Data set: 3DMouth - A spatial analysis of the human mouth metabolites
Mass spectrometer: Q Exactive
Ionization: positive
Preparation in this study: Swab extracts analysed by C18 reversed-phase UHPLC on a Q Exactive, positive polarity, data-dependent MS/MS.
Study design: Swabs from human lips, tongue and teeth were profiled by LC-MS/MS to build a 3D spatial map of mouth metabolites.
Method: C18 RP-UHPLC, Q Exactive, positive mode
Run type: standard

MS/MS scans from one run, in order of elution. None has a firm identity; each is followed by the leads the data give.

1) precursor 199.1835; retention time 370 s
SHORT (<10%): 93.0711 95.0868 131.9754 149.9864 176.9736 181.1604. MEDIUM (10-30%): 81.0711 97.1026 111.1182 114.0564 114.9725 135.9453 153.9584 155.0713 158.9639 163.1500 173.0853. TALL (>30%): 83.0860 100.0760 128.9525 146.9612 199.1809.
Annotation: No confident match or formula.

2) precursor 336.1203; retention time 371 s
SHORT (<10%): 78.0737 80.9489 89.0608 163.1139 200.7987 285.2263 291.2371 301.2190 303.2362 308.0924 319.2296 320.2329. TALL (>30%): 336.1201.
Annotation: The ion is C18H19NNaO4+. Another ion of the same compound would help confirm this.

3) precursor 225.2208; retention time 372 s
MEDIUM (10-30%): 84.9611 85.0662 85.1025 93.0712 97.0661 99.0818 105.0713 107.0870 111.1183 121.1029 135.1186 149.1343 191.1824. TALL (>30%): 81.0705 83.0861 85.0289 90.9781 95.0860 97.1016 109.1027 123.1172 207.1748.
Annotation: Tentative composition C15H29O+. This scan alone may not settle the call.

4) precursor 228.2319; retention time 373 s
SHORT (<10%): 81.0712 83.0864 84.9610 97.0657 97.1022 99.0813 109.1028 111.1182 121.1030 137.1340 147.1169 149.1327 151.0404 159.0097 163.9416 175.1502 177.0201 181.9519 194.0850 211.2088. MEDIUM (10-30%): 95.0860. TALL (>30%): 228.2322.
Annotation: The ion is C14H30NO+.

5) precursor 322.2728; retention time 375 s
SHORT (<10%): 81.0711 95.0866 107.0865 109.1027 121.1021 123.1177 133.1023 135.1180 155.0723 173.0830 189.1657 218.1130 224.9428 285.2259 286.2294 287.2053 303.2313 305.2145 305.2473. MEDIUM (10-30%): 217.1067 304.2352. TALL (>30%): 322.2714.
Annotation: Fragments with one fitting formula: 121.1021 C9H13+, 107.0865 C8H11+, 95.0866 C7H11+.

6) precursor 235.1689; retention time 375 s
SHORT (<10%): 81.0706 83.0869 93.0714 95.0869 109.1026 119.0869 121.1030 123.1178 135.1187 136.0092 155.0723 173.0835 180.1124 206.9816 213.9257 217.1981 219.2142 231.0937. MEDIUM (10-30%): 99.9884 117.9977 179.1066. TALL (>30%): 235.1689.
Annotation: The ion is C15H23O2+.

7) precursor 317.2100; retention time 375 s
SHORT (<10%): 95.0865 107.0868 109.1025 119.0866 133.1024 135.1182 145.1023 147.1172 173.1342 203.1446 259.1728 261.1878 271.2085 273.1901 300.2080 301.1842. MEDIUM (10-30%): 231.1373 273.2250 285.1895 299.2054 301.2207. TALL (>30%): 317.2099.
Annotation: Fragments with one fitting formula: 147.1172 C11H15+, 133.1024 C10H13+, 119.0866 C9H11+, 107.0868 C8H11+, 95.0865 C7H11+.

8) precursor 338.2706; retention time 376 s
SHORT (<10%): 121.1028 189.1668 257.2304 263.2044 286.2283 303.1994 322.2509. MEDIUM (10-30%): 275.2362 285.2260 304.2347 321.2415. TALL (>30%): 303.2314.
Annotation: Formula candidates: C20H36NO3+, score 0.41.
